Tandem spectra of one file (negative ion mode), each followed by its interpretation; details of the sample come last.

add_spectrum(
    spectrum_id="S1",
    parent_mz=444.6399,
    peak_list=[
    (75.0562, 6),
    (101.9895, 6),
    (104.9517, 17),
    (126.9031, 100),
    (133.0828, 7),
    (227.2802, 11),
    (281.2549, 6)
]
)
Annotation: Reads as inorganic or metal-containing ion. A better scan would help confirm this. RT 984 s. Energy setting: 25.

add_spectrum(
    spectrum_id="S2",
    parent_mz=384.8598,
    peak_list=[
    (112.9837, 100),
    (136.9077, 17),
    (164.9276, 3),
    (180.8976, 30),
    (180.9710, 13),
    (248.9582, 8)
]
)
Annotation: Reads as inorganic or metal-containing ion. The spectrum may be mixed. RT 983 s. Energy setting: 25.

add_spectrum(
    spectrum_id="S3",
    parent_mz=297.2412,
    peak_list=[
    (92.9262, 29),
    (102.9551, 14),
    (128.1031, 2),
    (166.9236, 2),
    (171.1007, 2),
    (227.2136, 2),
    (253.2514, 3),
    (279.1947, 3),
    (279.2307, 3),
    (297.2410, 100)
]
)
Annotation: Reads as inorganic or metal-containing ion. RT 983 s. Energy setting: 25.

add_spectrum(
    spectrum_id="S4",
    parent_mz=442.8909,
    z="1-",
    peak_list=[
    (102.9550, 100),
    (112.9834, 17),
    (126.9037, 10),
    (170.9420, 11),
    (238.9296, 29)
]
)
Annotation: Reads as inorganic or metal-containing ion. RT 984 s. Energy setting: 25.

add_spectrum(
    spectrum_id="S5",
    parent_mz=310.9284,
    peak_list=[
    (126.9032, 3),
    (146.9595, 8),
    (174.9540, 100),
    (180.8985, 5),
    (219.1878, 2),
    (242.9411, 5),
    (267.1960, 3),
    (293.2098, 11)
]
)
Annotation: Reads as inorganic or metal-containing ion. The spectrum may be mixed. RT 984 s. Energy setting: 25.

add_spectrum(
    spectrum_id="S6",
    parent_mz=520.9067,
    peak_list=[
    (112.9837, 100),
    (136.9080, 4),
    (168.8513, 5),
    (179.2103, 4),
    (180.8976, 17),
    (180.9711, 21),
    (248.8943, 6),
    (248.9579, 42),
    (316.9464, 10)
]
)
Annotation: Reads as inorganic or metal-containing ion. RT 987 s. Energy setting: 25.

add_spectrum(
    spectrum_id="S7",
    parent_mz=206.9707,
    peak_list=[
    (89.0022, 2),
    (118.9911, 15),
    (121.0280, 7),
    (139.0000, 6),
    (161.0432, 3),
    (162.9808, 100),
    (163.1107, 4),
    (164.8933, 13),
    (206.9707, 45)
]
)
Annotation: Reads as inorganic or metal-containing ion. A better scan would help confirm this. RT 984 s. Energy setting: 25.

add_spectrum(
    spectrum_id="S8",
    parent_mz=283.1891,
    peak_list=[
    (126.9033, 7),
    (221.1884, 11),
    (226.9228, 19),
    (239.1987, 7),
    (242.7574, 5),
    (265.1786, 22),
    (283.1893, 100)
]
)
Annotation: Best ion formula, uncertain: C16H27O4-. RT 986 s. Energy setting: 25.

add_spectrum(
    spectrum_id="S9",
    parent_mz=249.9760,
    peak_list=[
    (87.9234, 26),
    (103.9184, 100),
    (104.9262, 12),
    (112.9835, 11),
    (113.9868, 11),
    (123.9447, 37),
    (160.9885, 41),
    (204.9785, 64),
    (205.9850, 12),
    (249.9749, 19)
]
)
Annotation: Reads as inorganic or metal-containing ion. RT 985 s. Energy setting: 25.

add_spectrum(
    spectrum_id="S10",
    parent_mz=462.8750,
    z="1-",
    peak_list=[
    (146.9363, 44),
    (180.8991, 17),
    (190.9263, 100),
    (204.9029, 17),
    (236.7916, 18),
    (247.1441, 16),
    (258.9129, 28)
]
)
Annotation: Reads as inorganic or metal-containing ion. A better scan would help confirm this. RT 983 s. Energy setting: 25.

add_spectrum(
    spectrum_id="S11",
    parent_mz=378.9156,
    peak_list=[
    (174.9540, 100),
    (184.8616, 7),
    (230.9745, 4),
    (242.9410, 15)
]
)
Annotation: Reads as inorganic or metal-containing ion. A better scan would help confirm this. RT 984 s. Energy setting: 25.

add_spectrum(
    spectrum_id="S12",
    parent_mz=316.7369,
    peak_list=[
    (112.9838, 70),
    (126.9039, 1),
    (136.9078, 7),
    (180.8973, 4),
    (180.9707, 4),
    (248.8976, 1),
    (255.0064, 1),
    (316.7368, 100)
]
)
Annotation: Reads as inorganic or metal-containing ion. The spectrum may be mixed. RT 982 s. Energy setting: 25.

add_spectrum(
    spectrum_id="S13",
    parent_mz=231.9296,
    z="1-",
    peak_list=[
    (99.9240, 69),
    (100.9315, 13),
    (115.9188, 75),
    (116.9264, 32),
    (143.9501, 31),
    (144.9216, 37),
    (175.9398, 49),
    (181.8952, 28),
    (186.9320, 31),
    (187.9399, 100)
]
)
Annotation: Reads as inorganic or metal-containing ion. RT 985 s. Energy setting: 25.

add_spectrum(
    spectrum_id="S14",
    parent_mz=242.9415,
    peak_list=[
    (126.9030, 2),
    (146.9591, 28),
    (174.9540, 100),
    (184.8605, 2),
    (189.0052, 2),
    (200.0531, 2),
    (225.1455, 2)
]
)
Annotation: Reads as inorganic or metal-containing ion. A better scan would help confirm this. RT 984 s. Energy setting: 25.

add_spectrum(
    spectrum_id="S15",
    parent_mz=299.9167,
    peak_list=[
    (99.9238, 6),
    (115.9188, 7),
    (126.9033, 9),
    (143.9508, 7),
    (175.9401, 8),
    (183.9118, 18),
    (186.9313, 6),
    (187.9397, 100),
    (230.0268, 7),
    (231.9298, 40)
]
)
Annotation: Reads as inorganic or metal-containing ion. RT 986 s. Energy setting: 25.

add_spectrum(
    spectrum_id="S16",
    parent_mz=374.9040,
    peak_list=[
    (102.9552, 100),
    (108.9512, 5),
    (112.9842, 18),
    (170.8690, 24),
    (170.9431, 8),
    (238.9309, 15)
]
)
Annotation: Reads as salt cluster ion (C5H5O10ClNa5-). RT 987 s. Energy setting: 25.

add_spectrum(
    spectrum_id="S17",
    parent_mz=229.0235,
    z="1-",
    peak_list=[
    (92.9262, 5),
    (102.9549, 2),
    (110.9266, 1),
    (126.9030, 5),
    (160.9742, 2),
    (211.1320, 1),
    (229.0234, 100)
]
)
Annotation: Reads as inorganic or metal-containing ion. RT 986 s. Energy setting: 25.

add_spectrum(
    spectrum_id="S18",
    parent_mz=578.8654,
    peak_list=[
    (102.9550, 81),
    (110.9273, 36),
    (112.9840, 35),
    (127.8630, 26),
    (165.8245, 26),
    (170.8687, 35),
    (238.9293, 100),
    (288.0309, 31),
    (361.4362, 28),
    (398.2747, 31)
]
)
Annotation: Reads as inorganic or metal-containing ion. RT 986 s. Energy setting: 25.

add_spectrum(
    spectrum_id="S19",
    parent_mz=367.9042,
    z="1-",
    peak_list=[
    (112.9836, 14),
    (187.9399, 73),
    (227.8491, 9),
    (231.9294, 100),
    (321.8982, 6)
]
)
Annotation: Reads as inorganic or metal-containing ion. RT 983 s. Energy setting: 25.

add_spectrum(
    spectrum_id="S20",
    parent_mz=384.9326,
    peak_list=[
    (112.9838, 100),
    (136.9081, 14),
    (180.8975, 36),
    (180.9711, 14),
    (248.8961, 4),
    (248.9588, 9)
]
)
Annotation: Reads as inorganic or metal-containing ion. RT 988 s. Energy setting: 25.

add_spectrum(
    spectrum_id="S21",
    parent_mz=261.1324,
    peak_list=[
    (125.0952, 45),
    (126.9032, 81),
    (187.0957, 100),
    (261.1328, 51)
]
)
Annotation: Best ion formula, uncertain: C12H21O6-. A better scan would help confirm this. RT 987 s. Energy setting: 25.
Peak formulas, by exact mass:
- m/z 261.1328 C12H21O6- (precursor)
- m/z 187.0957 C9H15O4- (loss of C3H6O2)
- m/z 125.0952 C8H13O-

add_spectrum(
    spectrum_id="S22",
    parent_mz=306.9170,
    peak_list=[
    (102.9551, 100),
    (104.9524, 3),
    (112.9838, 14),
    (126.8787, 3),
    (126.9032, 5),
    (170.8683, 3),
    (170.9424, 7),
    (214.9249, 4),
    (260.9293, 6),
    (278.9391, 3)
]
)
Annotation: Reads as inorganic or metal-containing ion. RT 982 s. Energy setting: 25.

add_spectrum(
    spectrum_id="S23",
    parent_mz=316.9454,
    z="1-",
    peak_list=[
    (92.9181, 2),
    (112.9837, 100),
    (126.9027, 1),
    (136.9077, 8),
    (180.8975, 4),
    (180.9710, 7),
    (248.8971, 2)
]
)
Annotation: Reads as inorganic or metal-containing ion. RT 985 s. Energy setting: 25.

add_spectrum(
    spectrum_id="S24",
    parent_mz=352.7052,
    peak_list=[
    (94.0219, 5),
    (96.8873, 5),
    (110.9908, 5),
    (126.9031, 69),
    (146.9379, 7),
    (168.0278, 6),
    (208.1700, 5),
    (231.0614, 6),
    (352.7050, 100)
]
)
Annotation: Reads as inorganic or metal-containing ion. A better scan would help confirm this. RT 982 s. Energy setting: 25.

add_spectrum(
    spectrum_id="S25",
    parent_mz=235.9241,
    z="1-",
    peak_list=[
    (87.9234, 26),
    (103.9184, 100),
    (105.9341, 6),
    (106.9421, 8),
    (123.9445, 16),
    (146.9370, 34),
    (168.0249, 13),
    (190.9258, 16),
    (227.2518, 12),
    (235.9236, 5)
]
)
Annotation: Reads as inorganic or metal-containing ion. RT 986 s. Energy setting: 25.

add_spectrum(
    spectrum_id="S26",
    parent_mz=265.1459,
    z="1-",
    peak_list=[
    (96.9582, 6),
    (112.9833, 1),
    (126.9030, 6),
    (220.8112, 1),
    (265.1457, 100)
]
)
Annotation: Reads as inorganic or metal-containing ion. RT 986 s. Energy setting: 25.

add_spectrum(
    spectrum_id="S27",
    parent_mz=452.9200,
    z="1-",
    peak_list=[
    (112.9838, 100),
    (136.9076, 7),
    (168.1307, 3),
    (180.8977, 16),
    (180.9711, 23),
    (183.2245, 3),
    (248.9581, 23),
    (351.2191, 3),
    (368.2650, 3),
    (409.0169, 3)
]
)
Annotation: Reads as inorganic or metal-containing ion. RT 982 s. Energy setting: 25.

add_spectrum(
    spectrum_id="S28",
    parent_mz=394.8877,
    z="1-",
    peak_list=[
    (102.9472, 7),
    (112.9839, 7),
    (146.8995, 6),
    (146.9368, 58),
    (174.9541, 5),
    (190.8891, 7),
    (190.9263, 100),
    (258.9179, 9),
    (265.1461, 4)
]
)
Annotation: Reads as inorganic or metal-containing ion. RT 988 s. Energy setting: 25.

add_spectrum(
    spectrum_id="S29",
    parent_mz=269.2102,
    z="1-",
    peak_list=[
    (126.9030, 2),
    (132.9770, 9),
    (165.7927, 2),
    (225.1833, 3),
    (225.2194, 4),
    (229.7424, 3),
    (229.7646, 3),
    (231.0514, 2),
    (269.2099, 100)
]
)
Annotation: Best ion formula, uncertain: C16H29O3-. A better scan would help confirm this. RT 982 s. Energy setting: 25.

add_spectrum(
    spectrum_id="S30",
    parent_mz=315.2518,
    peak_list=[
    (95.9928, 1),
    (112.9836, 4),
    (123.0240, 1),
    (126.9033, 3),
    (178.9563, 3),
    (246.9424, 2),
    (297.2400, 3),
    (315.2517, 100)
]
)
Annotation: Best ion formula, uncertain: C18H35O4-. A better scan would help confirm this. RT 982 s. Energy setting: 25.

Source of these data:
Species: Mus musculus
MS platform: Thermo Q Exactive Plus Orbitrap
Material: liver
Genotype: wild type
Method: negative mode, reversed phase C18
Treatment: normal diet
Time: 16 weeks
Project: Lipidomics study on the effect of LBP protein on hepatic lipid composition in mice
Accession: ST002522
